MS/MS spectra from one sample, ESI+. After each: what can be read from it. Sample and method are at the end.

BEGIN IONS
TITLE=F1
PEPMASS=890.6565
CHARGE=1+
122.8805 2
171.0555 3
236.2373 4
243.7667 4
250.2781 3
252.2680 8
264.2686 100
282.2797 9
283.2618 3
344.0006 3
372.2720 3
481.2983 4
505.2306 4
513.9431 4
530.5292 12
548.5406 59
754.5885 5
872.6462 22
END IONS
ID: Losses from the precursor: H2O to 872.6462. No formula scored well. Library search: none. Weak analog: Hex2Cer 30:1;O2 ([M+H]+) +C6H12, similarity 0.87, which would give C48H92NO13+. RT 443 s. Energy setting: 35.

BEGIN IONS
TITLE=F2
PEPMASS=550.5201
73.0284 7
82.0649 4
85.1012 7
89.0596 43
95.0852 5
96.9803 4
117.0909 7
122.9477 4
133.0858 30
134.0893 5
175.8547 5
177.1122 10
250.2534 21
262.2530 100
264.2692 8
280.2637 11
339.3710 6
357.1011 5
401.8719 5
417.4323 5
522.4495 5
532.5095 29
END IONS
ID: Tentatively the lipid Cer 35:2;O2 (C35H67NO3, [M+H]+). The spectrum may be mixed. RT 444 s. Energy setting: 35.
Assigned peaks: 532.5095 = C35H66NO2+ loss of H2O; 280.2637 = C18H34NO+; 264.2692 = C18H34N+; 262.2530 = C18H32N+; 250.2534 = C17H32N+; 117.0909 = C6H13O2+; 95.0852 = C7H11+; 85.1012 = C6H13+; 82.0649 = C5H8N+; 73.0284 = C3H5O2+

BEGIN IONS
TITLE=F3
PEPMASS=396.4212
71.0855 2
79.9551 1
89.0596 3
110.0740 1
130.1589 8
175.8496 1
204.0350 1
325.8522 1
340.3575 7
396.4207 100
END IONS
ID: Losses from the precursor: C4H8 to 340.3575. By mass alone: 130.1589 C8H20N+, 89.0596 C4H9O2+, 71.0855 C5H11+. Possible markers: 89.0596 (polyethylene glycol unit). No formula scored well. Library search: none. RT 445 s. Energy setting: 35.

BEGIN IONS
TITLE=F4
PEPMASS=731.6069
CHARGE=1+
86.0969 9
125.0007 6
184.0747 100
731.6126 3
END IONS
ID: The ion is C41H84N2O6P+. Likely class: Sphingolipids. This scan alone may not settle the call. RT 446 s. Energy setting: 35.
Assigned peaks: 731.6126 = C41H84N2O6P+ precursor; 184.0747 = C12H10NO+; 125.0007 = C2H6O4P+; 86.0969 = C5H12N+

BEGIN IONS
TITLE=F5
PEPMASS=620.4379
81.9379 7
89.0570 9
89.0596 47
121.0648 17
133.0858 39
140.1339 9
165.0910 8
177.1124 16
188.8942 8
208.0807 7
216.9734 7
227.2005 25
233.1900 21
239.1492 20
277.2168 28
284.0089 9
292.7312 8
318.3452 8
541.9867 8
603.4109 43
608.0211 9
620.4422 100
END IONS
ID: Losses from the precursor: NH3 to 603.4109. By mass alone: 121.0648 C8H9O+, 89.0596 C4H9O2+. Possible markers: 89.0596 (polyethylene glycol unit). No formula scored well. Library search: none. RT 446 s. Energy setting: 35.

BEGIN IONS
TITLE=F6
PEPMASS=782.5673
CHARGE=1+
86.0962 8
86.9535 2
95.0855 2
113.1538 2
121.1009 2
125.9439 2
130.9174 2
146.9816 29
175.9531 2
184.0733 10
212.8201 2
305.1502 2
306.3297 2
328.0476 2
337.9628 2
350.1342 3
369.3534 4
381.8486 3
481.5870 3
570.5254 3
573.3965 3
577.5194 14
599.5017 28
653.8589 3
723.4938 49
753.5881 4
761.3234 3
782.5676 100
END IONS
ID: Tentative composition C42H82NNaO8P+. Likely class: Glycerophospholipids. RT 446 s. Energy setting: 35.
Assigned peaks: 782.5676 = C42H82NNaO8P+ precursor; 723.4938 = C39H73NaO8P+ loss of C3H9N; 577.5194 = C37H69O4+; 570.5254 = C38H68NO2+; 350.1342 = C12H26NNaO7P+; 146.9816 = C2H5NaO4P+; 95.0855 = C7H11+; 86.0962 = C5H12N+

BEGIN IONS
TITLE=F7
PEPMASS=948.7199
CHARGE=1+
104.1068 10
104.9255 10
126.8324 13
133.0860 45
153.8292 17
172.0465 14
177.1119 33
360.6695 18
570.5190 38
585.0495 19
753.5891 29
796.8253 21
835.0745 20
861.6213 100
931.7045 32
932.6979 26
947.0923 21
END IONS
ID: By mass alone: 104.1068 C5H14NO+. No formula scored well. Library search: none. RT 446 s. Energy setting: 35.

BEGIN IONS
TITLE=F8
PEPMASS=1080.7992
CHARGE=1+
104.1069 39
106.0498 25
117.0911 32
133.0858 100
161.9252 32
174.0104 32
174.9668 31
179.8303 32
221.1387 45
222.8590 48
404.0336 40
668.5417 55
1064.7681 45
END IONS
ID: By mass alone: 117.0911 C6H13O2+, 106.0498 C3H8NO3+, 104.1069 C5H14NO+. Possible markers: 104.1069 (choline). No formula scored well. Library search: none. RT 447 s. Energy setting: 35.

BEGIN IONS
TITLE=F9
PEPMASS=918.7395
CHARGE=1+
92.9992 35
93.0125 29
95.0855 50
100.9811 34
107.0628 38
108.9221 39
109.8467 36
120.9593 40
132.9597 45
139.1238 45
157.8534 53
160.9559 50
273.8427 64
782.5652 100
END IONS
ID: Tentative composition C55H100NO9+. This scan alone may not settle the call. Some main peaks are unassigned, so the spectrum may be mixed. RT 447 s. Energy setting: 35.

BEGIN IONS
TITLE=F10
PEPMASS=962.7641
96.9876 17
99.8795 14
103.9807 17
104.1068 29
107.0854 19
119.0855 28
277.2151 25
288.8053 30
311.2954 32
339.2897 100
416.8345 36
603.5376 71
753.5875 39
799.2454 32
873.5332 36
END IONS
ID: By mass alone: 119.0855 C9H11+, 107.0854 C8H11+, 104.1068 C5H14NO+. Possible markers: 104.1068 (choline). No formula scored well. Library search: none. RT 447 s. Energy setting: 35.

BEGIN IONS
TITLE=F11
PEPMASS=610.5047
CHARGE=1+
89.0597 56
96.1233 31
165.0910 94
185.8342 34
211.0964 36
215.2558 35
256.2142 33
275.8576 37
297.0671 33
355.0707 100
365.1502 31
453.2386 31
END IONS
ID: Tentative composition C36H68NO6+. This scan alone may not settle the call. Some main peaks are unassigned, so the spectrum may be mixed. RT 448 s. Energy setting: 35.

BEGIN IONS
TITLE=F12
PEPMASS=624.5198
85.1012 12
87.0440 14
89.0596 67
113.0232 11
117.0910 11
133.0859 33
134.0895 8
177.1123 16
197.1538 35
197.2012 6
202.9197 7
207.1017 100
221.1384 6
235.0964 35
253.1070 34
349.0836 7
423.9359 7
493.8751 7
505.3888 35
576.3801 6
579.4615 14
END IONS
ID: Tentative composition C37H70NO6+. The call may need more than this one scan. The spectrum may be mixed. RT 448 s. Energy setting: 35.
Assigned peaks: 579.4615 = C35H63O6+ loss of C2H7N; 253.1070 = C13H17O5+; 235.0964 = C13H15O4+; 207.1017 = C12H15O3+; 197.1538 = C12H21O2+; 117.0910 = C6H13O2+; 113.0232 = C5H5O3+; 87.0440 = C4H7O2+; 85.1012 = C6H13+

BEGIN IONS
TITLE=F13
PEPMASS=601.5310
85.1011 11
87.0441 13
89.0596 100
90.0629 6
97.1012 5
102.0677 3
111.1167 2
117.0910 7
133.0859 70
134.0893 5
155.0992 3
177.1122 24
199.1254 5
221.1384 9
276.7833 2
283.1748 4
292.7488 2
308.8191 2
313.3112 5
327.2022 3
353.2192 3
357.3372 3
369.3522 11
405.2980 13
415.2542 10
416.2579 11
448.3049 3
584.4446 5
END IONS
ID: By mass alone: 117.0910 C6H13O2+, 97.1012 C7H13+, 89.0596 C4H9O2+, 87.0441 C4H7O2+, 85.1011 C6H13+. Possible markers: 89.0596 (polyethylene glycol unit). No formula scored well. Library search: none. The spectrum may be mixed. RT 448 s. Energy setting: 35.

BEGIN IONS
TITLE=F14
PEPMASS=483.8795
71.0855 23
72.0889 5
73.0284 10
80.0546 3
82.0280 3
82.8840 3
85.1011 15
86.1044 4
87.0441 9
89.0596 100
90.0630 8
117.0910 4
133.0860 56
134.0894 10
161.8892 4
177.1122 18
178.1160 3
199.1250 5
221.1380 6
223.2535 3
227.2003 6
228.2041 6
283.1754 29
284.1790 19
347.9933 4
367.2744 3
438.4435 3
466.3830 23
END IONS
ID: By mass alone: 89.0596 C4H9O2+, 87.0441 C4H7O2+, 85.1011 C6H13+, 73.0284 C3H5O2+, 71.0855 C5H11+. Possible markers: 89.0596 (polyethylene glycol unit). No formula scored well. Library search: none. The spectrum may be mixed. RT 449 s. Energy setting: 35.

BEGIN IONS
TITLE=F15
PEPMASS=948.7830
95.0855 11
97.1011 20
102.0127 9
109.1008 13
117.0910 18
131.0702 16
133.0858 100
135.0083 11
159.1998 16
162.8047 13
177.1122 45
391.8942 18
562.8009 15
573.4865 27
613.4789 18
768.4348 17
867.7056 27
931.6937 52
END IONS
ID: By mass alone: 131.0702 C6H11O3+, 117.0910 C6H13O2+, 109.1008 C8H13+, 97.1011 C7H13+, 95.0855 C7H11+. No formula scored well. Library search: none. The spectrum may be mixed. RT 450 s. Energy setting: 35.

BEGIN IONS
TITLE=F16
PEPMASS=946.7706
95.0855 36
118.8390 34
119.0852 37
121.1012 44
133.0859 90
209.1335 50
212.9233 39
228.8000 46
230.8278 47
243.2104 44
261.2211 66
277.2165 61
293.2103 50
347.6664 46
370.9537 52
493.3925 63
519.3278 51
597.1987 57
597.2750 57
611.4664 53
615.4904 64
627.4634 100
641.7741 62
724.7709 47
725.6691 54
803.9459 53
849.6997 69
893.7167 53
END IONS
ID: Tentative composition C57H104NO9+. This scan alone may not settle the call. RT 451 s. Energy setting: 35.

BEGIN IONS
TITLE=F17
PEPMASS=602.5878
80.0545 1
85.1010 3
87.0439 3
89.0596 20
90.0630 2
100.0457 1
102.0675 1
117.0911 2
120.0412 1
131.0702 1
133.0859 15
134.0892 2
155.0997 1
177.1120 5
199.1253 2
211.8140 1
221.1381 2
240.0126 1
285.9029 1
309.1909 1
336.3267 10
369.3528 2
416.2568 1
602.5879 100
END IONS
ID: By mass alone: 131.0702 C6H11O3+, 117.0911 C6H13O2+, 89.0596 C4H9O2+, 87.0439 C4H7O2+, 85.1010 C6H13+. Possible markers: 89.0596 (polyethylene glycol unit). No formula scored well. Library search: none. The spectrum may be mixed. RT 452 s. Energy setting: 35.

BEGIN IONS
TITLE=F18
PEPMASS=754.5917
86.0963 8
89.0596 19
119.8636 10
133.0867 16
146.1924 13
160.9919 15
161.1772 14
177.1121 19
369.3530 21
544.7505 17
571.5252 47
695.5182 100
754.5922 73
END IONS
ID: Tentative composition C41H83N2NaO6P+. The selected precursor is its M+1 isotope peak. RT 453 s. Energy setting: 35.

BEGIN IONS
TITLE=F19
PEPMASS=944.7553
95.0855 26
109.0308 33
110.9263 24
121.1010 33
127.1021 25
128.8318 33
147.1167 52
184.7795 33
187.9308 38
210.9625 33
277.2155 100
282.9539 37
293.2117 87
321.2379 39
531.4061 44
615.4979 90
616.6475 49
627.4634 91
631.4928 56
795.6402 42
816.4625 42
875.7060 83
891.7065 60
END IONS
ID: Likely formula C57H98O9 ([M+NH4]+, ion C57H102NO9+). This scan alone may not settle the call. RT 453 s. Energy setting: 35.
Assigned peaks: 891.7065 = C57H95O7+ loss of 2 H2O + NH3; 631.4928 = C39H67O6+; 627.4634 = C39H63O6+; 615.4979 = C39H67O5+; 531.4061 = C33H55O5+; 293.2117 = C18H29O3+; 277.2155 = C18H29O2+; 147.1167 = C11H15+; 121.1010 = C9H13+; 95.0855 = C7H11+

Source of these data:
Organism: Homo sapiens
MS platform: Obitrap ID-X Tribrid
Study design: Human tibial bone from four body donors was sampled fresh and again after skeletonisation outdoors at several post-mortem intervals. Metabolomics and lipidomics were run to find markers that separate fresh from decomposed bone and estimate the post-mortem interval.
Time: 2-10 days (fresh, pre-placement)
Material: tibial bone
Method: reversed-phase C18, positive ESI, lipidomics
Decomposition stage: Fresh
Clinical group: deceased body donor
Title: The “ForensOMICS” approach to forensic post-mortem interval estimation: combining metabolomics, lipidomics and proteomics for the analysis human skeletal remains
